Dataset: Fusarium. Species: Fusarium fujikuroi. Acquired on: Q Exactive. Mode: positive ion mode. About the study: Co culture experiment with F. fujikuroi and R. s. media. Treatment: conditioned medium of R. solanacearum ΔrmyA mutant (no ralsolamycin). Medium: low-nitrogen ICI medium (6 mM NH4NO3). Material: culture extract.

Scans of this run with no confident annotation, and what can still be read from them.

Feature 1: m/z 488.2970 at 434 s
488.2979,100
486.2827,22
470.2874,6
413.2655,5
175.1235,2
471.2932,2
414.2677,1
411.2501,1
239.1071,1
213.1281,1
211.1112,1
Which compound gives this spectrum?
Ion formula C26H43NNaO6+; adduct and structure open.

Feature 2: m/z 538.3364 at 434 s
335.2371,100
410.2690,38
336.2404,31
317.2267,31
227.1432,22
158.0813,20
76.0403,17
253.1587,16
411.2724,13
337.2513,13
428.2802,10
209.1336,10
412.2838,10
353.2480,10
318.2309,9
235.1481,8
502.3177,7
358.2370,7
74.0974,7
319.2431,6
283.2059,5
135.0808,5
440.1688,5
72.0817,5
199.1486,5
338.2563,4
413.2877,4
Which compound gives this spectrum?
C29H48NO8+; most likely C29H47NO8 as [M+H]+. No structure assigned.

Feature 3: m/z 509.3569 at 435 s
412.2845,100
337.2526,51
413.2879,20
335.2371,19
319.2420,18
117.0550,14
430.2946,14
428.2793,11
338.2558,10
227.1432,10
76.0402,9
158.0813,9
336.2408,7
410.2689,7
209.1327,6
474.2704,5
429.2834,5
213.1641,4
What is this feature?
Small ions: 117.0550 C5H9O3+, 76.0402 C2H6NO2+.

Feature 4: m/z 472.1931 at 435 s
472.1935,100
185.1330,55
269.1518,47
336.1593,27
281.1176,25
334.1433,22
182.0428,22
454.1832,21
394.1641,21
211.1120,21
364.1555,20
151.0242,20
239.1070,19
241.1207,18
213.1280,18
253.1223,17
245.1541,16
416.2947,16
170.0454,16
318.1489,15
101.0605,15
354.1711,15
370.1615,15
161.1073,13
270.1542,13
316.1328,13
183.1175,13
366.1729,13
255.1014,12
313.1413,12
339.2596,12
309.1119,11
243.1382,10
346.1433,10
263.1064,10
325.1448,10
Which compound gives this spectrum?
Neutral losses: H2O to 454.1832. Small ions: 161.1073 C10H13N2+, 101.0605 C5H9O2+. Tentative formulas, best first: C23H31NNaO8+ (91% of fragment height).

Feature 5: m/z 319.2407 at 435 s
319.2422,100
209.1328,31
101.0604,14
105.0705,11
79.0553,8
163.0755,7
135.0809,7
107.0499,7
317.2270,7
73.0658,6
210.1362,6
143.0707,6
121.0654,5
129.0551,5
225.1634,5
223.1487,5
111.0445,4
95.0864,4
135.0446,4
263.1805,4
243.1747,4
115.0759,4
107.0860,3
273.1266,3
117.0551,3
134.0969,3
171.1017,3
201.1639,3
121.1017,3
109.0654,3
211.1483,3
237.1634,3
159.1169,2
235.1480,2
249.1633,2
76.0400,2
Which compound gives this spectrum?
Ion formula C24H31+; adduct and structure open. May be an in-source fragment.

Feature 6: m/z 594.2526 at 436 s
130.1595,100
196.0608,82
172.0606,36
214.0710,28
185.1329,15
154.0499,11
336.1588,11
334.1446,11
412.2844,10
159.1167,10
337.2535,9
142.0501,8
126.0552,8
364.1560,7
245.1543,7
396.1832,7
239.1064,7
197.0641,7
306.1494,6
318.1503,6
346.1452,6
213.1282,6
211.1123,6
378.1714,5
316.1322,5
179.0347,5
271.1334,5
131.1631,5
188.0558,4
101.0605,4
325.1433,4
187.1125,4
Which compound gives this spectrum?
C29H40NO12+; most likely C29H39NO12 as [M+H]+. No structure assigned. Confidence 0.86.
Fragment ions: m/z 101.0605 C5H9O2+; m/z 126.0552 C6H8NO2+; m/z 130.1595 C8H20N+; m/z 142.0501 C6H8NO3+; m/z 154.0499 C7H8NO3+; m/z 159.1167 C12H15+; m/z 172.0606 C7H10NO4+; m/z 179.0347 C9H7O4+; m/z 185.1329 C14H17+; m/z 187.1125 C13H15O+; m/z 188.0558 C7H10NO5+; m/z 196.0608 C9H10NO4+; m/z 211.1123 C15H15O+; m/z 213.1282 C15H17O+; m/z 214.0710 C9H12NO5+; m/z 245.1543 C16H21O2+; m/z 271.1334 C17H19O3+; m/z 306.1494 C20H20NO2+; m/z 318.1503 C21H20NO2+; m/z 325.1433 C20H21O4+; m/z 336.1588 C18H24O6+•; m/z 337.2535 C24H33O+; m/z 396.1832 C23H26NO5+

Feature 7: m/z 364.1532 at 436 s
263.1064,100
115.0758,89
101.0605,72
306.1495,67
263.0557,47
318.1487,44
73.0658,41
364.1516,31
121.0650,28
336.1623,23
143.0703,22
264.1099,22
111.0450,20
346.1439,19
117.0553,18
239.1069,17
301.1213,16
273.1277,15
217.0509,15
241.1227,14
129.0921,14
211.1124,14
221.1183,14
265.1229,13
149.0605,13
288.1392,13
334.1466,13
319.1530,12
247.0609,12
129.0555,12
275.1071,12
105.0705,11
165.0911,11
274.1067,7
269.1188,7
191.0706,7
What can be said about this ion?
Ion formula C22H22NO4+; adduct and structure open. Confidence 0.96.
Fragment ions: m/z 73.0658 C4H9O+; m/z 101.0605 C5H9O2+; m/z 105.0705 C8H9+; m/z 111.0450 C6H7O2+; m/z 115.0758 C6H11O2+; m/z 117.0553 C5H9O3+; m/z 121.0650 C8H9O+; m/z 129.0555 C6H9O3+; m/z 129.0921 C7H13O2+; m/z 143.0703 C7H11O3+; m/z 149.0605 C9H9O2+; m/z 165.0911 C10H13O2+; m/z 191.0706 C11H11O3+; m/z 211.1124 C15H15O+; m/z 217.0509 C12H9O4+; m/z 221.1183 C13H17O3+; m/z 239.1069 C16H15O2+; m/z 241.1227 C16H17O2+; m/z 265.1229 C18H17O2+ loss of C4H5NO2; m/z 269.1188 C17H17O3+ loss of C5H5NO; m/z 273.1277 C20H17O+ loss of C2H5NO3; m/z 275.1071 C19H15O2+ loss of C3H7NO2; m/z 288.1392 C20H18NO+ loss of C2H4O3; m/z 306.1495 C20H20NO2+ loss of C2H2O2; m/z 318.1487 C21H20NO2+ loss of CH2O2; m/z 346.1439 C22H20NO3+ loss of H2O; m/z 364.1516 C22H22NO4+ precursor

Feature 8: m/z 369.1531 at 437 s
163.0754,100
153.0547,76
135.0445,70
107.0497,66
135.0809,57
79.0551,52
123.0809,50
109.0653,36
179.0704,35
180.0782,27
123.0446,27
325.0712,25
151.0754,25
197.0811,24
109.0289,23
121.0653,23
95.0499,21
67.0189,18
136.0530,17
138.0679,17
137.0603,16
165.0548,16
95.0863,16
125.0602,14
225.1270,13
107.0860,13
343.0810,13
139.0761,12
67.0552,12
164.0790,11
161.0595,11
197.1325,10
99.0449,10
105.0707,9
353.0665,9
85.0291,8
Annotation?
C18H25O8+; most likely C18H24O8 as [M+H]+. No structure assigned. Confidence 0.83.
Fragment ions: m/z 67.0189 C4H3O+; m/z 67.0552 C5H7+; m/z 79.0551 C6H7+; m/z 85.0291 C4H5O2+; m/z 95.0499 C6H7O+; m/z 95.0863 C7H11+; m/z 99.0449 C5H7O2+; m/z 105.0707 C8H9+; m/z 107.0497 C7H7O+; m/z 107.0860 C8H11+; m/z 109.0289 C6H5O2+; m/z 109.0653 C7H9O+; m/z 121.0653 C8H9O+; m/z 123.0446 C7H7O2+; m/z 123.0809 C8H11O+; m/z 125.0602 C7H9O2+; m/z 135.0445 C8H7O2+; m/z 135.0809 C9H11O+; m/z 136.0530 C8H8O2+•; m/z 137.0603 C8H9O2+; m/z 138.0679 C8H10O2+•; m/z 139.0761 C8H11O2+; m/z 151.0754 C9H11O2+; m/z 153.0547 C8H9O3+; m/z 161.0595 C10H9O2+; m/z 163.0754 C10H11O2+; m/z 165.0548 C9H9O3+; m/z 179.0704 C10H11O3+; m/z 180.0782 C10H12O3+•; m/z 197.0811 C10H13O4+; m/z 197.1325 C15H17+

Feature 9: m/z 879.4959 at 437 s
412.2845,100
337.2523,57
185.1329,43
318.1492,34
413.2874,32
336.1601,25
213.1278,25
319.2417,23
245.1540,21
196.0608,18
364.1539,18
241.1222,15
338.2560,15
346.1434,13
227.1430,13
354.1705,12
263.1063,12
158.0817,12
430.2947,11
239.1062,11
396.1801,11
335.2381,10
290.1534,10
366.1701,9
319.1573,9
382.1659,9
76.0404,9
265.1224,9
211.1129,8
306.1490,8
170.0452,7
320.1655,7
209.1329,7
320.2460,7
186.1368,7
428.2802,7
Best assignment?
Small ions: 158.0817 C7H12NO3+.

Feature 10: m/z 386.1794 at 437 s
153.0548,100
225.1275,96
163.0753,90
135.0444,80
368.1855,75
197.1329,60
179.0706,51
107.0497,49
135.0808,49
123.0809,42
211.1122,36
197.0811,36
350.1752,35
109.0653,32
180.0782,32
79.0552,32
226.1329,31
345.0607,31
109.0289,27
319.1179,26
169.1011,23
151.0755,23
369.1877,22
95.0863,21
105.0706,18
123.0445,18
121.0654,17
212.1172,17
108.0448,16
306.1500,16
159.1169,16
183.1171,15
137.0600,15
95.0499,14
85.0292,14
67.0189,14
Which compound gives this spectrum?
Small ions: 169.1011 C13H13+, 159.1169 C12H15+, 135.0808 C9H11O+, 123.0809 C8H11O+, 123.0445 C7H7O2+, 121.0654 C8H9O+, 109.0653 C7H9O+, 109.0289 C6H5O2+, 108.0448 C6H6NO+, 107.0497 C7H7O+, 105.0706 C8H9+, 95.0863 C7H11+, 95.0499 C6H7O+, 85.0292 C4H5O2+, 79.0552 C6H7+. Tentative formulas, best first: C18H28NO8+ (81% of fragment height).

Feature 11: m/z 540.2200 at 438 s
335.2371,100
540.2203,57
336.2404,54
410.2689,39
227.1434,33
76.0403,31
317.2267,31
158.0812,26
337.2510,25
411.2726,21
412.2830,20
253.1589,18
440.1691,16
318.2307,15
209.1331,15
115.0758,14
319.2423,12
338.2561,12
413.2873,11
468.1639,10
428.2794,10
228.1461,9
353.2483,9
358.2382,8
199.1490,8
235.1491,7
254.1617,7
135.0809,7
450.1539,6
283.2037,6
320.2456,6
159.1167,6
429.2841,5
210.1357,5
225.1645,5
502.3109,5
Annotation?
Small ions: 159.1167 C12H15+, 135.0809 C9H11O+, 115.0758 C6H11O2+, 76.0403 C2H6NO2+.

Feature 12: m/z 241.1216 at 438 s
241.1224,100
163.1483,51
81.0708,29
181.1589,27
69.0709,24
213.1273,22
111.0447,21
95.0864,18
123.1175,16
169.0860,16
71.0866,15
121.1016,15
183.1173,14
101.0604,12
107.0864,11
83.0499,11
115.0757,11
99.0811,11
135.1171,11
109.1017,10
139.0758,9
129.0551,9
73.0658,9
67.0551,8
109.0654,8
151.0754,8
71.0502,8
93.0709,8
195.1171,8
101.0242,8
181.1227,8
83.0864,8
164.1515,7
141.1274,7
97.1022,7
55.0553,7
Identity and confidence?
Best ion formula, uncertain: C16H17O2+. A better scan would help confirm this. Confidence 0.63.
Fragment ions: m/z 55.0553 C4H7+; m/z 67.0551 C5H7+; m/z 69.0709 C5H9+; m/z 71.0502 C4H7O+; m/z 71.0866 C5H11+; m/z 73.0658 C4H9O+; m/z 81.0708 C6H9+; m/z 83.0499 C5H7O+; m/z 83.0864 C6H11+; m/z 93.0709 C7H9+; m/z 95.0864 C7H11+; m/z 99.0811 C6H11O+; m/z 101.0604 C5H9O2+; m/z 107.0864 C8H11+; m/z 109.0654 C7H9O+; m/z 109.1017 C8H13+; m/z 111.0447 C6H7O2+; m/z 115.0757 C6H11O2+; m/z 121.1016 C9H13+; m/z 139.0758 C8H11O2+; m/z 151.0754 C9H11O2+ loss of C7H6; m/z 183.1173 C14H15+ loss of C2H2O2; m/z 195.1171 C15H15+ loss of CH2O2; m/z 213.1273 C15H17O+ loss of CO; m/z 241.1224 C16H17O2+ precursor

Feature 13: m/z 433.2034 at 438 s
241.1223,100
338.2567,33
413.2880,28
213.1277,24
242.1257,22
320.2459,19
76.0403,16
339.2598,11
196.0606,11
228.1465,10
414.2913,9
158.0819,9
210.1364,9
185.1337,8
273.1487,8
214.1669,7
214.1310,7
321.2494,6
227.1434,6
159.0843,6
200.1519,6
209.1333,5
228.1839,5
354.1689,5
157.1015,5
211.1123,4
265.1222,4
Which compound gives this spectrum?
Small ions: 158.0819 C7H12NO3+, 76.0403 C2H6NO2+.

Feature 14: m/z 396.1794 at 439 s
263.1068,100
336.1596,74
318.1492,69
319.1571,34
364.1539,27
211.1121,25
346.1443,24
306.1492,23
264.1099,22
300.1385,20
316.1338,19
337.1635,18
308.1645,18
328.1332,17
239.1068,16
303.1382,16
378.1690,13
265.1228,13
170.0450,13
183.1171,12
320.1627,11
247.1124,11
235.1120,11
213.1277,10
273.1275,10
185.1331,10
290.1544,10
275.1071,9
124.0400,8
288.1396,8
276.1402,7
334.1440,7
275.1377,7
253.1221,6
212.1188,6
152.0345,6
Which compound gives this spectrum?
C23H26NO5+; most likely C23H25NO5 as [M+H]+. No structure assigned. Confidence 0.81.
Fragment ions: m/z 124.0400 C6H6NO2+; m/z 152.0345 C7H6NO3+; m/z 170.0450 C7H8NO4+; m/z 183.1171 C14H15+; m/z 185.1331 C14H17+; m/z 211.1121 C15H15O+; m/z 213.1277 C15H17O+; m/z 235.1120 C17H15O+; m/z 239.1068 C16H15O2+; m/z 247.1124 C18H15O+; m/z 263.1068 C18H15O2+; m/z 265.1228 C18H17O2+; m/z 273.1275 C20H17O+; m/z 275.1071 C19H15O2+; m/z 276.1402 C19H18NO+; m/z 288.1396 C20H18NO+; m/z 290.1544 C20H20NO+; m/z 300.1385 C21H18NO+ loss of C2H8O4; m/z 303.1382 C21H19O2+ loss of C2H7NO3; m/z 306.1492 C20H20NO2+ loss of C3H6O3; m/z 308.1645 C20H22NO2+ loss of C3H4O3; m/z 316.1338 C21H18NO2+ loss of C2H8O3; m/z 318.1492 C21H20NO2+ loss of C2H6O3; m/z 319.1571 C21H21NO2+•; m/z 328.1332 C22H18NO2+ loss of CH8O3; m/z 334.1440 C21H20NO3+ loss of C2H6O2; m/z 336.1596 C21H22NO3+ loss of C2H4O2; m/z 346.1443 C22H20NO3+ loss of CH6O2

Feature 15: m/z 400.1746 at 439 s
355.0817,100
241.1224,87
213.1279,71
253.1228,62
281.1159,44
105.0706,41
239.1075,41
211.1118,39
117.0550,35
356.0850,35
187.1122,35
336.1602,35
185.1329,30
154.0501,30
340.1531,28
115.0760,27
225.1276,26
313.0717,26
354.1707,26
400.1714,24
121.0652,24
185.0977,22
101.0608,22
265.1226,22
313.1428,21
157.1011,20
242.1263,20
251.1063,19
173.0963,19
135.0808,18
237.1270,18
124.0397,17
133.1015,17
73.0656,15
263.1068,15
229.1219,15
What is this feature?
C22H26NO6+; most likely C22H25NO6 as [M+H]+. No structure assigned. Confidence 0.75.
Fragment ions: m/z 73.0656 C4H9O+; m/z 101.0608 C5H9O2+; m/z 105.0706 C8H9+; m/z 115.0760 C6H11O2+; m/z 117.0550 C5H9O3+; m/z 121.0652 C8H9O+; m/z 124.0397 C6H6NO2+; m/z 133.1015 C10H13+; m/z 135.0808 C9H11O+; m/z 154.0501 C7H8NO3+; m/z 157.1011 C12H13+; m/z 173.0963 C12H13O+; m/z 185.0977 C13H13O+; m/z 185.1329 C14H17+; m/z 187.1122 C13H15O+; m/z 211.1118 C15H15O+; m/z 213.1279 C15H17O+; m/z 225.1276 C16H17O+; m/z 239.1075 C16H15O2+; m/z 241.1224 C16H17O2+; m/z 253.1228 C17H17O2+; m/z 263.1068 C18H15O2+; m/z 265.1226 C18H17O2+; m/z 313.0717 C17H13O6+ loss of C5H13N; m/z 336.1602 C21H22NO3+ loss of CH2O2 + H2O; m/z 354.1707 C21H24NO4+ loss of CH2O2

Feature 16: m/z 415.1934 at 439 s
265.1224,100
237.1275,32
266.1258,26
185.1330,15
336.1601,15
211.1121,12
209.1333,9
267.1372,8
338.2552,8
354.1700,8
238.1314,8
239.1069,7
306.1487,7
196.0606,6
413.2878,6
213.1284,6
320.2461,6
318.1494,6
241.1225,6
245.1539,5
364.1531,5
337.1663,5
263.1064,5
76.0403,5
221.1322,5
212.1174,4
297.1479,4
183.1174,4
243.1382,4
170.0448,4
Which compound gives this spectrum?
Likely calcium adduct ion: CaC18H35N2O4S+. Confidence 0.60.
